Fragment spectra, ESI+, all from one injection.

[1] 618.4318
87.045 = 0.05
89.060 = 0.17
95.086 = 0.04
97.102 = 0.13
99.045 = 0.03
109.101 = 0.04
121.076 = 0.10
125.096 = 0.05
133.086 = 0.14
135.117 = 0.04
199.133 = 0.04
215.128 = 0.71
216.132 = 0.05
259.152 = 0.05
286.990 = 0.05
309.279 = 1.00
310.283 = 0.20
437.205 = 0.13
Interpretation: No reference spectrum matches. Formula: undetermined. Small ions: 125.096 C8H13O+, 97.102 C7H13+, 89.060 C4H9O2+. Possible markers: 89.060 (polyethylene glycol unit). Observed at 16.1 min.

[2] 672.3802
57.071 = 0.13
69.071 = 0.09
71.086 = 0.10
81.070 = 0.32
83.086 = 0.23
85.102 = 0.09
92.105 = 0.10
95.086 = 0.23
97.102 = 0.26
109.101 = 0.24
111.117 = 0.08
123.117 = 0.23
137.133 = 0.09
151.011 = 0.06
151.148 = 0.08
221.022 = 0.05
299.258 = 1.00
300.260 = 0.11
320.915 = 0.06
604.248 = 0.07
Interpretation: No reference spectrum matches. Formula: undetermined. Small ions: 151.148 C11H19+, 137.133 C10H17+, 123.117 C9H15+, 111.117 C8H15+, 109.101 C8H13+, 97.102 C7H13+, 95.086 C7H11+, 85.102 C6H13+, 83.086 C6H11+, 81.070 C6H9+, 71.086 C5H11+, 69.071 C5H9+, 57.071 C4H9+. Observed at 16.1 min.

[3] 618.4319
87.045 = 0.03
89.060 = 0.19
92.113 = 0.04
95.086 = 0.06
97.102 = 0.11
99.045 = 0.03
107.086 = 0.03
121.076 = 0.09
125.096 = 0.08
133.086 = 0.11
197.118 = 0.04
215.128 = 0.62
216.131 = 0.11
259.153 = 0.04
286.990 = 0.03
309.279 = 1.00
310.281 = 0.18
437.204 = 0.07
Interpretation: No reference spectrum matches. Formula: undetermined. Small ions: 97.102 C7H13+, 95.086 C7H11+, 89.060 C4H9O2+. Possible markers: 89.060 (polyethylene glycol unit). Observed at 16.1 min.

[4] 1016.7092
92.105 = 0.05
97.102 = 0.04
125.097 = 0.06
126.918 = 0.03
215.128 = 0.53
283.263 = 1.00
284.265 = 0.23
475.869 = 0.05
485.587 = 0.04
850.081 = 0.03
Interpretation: Ion formula probably C51H102NO18+. Observed at 16.1 min.

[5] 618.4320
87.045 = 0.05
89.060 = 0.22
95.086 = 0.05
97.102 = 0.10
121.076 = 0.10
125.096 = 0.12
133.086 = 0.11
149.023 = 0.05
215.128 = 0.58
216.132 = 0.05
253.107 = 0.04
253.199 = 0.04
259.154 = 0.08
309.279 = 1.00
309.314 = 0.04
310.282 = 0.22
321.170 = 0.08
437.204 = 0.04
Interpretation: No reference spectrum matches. Formula: undetermined. Small ions: 97.102 C7H13+, 89.060 C4H9O2+, 87.045 C4H7O2+. Possible markers: 89.060 (polyethylene glycol unit). Observed at 16.2 min.

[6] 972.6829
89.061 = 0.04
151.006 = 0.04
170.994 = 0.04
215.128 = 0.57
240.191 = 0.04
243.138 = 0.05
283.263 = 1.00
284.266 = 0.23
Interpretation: Ion formula probably C49H98NO17+. Observed at 16.2 min.

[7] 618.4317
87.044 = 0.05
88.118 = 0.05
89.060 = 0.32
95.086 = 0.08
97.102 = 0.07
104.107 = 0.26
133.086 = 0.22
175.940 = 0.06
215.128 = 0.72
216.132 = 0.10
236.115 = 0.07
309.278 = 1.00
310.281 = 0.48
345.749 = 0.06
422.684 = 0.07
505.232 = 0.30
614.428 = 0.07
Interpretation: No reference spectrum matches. Formula: undetermined. Small ions: 104.107 C5H14NO+, 97.102 C7H13+, 95.086 C7H11+, 89.060 C4H9O2+, 87.044 C4H7O2+. Possible markers: 104.107 (choline), 89.060 (polyethylene glycol unit). Observed at 16.2 min.

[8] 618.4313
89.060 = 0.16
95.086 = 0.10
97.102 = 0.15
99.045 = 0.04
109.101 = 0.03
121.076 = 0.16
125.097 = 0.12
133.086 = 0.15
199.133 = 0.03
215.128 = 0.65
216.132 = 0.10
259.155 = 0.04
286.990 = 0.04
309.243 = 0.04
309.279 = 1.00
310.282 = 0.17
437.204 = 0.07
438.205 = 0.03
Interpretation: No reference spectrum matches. Formula: undetermined. Small ions: 125.097 C8H13O+, 121.076 C7H9N2+, 97.102 C7H13+, 95.086 C7H11+, 89.060 C4H9O2+. Possible markers: 89.060 (polyethylene glycol unit). Observed at 16.3 min.

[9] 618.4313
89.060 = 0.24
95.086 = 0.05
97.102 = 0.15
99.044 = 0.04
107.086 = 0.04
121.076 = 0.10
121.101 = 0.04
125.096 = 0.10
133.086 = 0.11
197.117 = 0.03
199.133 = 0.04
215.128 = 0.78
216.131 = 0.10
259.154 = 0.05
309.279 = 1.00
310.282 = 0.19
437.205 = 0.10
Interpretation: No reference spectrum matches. Formula: undetermined. Small ions: 97.102 C7H13+, 89.060 C4H9O2+. Possible markers: 89.060 (polyethylene glycol unit). Observed at 16.3 min.

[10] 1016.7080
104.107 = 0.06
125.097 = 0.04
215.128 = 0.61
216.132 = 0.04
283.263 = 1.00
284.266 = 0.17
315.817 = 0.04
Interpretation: Likely formula C51H98O18 ([M+NH4]+, ion C51H102NO18+). (p = 0.70). Observed at 16.3 min.
Ranked candidates for C51H98O18 [M+NH4]+: CCCCCCCCCCCCCCCC(=O)OCCOCCOCCOCCOCCOCCOCCOCCOCCOCCOCCOCCOCCOC(=O)CCCCCCCC(=O)O (in silico), p=21%; none of these, p=79%
Peaks: 283.263 C18H35O2+; 215.128 C11H19O4+

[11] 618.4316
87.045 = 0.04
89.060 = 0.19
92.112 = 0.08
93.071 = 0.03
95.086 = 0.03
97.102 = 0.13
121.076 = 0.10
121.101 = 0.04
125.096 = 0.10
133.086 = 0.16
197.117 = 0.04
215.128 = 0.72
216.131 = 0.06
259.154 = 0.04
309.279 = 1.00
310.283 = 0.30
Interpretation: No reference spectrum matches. Formula: undetermined. Small ions: 133.086 C6H13O3+, 97.102 C7H13+, 89.060 C4H9O2+. Possible markers: 133.086 (polyethylene glycol unit), 89.060 (polyethylene glycol unit). Observed at 16.3 min.

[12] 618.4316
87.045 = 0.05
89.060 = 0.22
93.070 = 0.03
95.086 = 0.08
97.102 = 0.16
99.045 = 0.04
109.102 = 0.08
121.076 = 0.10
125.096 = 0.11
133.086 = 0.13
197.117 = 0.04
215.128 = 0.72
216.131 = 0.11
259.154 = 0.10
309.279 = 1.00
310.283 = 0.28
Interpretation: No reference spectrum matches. Formula: undetermined. Small ions: 133.086 C6H13O3+, 109.102 C8H13+, 97.102 C7H13+, 95.086 C7H11+, 89.060 C4H9O2+. Possible markers: 89.060 (polyethylene glycol unit). Observed at 16.3 min.

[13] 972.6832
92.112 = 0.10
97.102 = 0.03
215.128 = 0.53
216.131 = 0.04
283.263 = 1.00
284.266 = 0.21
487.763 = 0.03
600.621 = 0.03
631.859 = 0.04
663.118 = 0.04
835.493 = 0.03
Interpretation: Ion formula probably C49H98NO17+. (p = 0.66). Observed at 16.4 min.
Ranked candidates for C49H94O17 [M+NH4]+: CCCCCCCCCCCCCCCC(=O)OCCOCCOCCOCCOCCOCCOCCOCCOCCOCCOCCOCCOC(=O)CCCCCCCC(=O)O (in silico), p=19%; none of these, p=81%
Peaks: 283.263 C18H35O2+; 215.128 C11H19O4+

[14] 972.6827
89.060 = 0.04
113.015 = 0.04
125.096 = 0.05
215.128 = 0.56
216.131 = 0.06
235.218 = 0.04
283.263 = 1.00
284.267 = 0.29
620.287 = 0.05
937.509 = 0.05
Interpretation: Ion formula probably C49H98NO17+. (p = 0.66). Observed at 16.4 min.
Ranked candidates for C49H94O17 [M+NH4]+: CCCCCCCCCCCCCCCC(=O)OCCOCCOCCOCCOCCOCCOCCOCCOCCOCCOCCOCCOC(=O)CCCCCCCC(=O)O (in silico), p=19%; none of these, p=81%
Peaks: 283.263 C18H35O2+; 215.128 C11H19O4+; 125.096 C8H13O+

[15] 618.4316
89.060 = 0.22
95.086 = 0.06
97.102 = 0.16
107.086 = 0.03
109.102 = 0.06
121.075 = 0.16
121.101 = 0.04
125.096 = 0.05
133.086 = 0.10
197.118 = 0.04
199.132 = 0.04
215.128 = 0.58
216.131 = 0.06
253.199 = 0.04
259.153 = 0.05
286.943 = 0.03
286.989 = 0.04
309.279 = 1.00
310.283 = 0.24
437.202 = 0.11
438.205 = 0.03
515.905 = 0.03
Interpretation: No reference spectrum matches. Formula: undetermined. Small ions: 109.102 C8H13+, 97.102 C7H13+, 95.086 C7H11+, 89.060 C4H9O2+. Possible markers: 89.060 (polyethylene glycol unit). Observed at 16.5 min.

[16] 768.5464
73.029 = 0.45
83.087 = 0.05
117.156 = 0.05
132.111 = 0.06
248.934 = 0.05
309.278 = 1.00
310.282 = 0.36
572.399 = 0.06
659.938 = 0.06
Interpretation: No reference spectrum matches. Formula: undetermined. Small ions: 83.087 C6H11+, 73.029 C3H5O2+. Observed at 16.5 min.

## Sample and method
Sample origin: Theonella swinhoei
MS platform: Q Exactive
Preparation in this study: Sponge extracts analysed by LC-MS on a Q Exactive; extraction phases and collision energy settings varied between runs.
Sample metadata: material: sponge tissue
Study: Theonella swinhoei (white chemotype)
Repository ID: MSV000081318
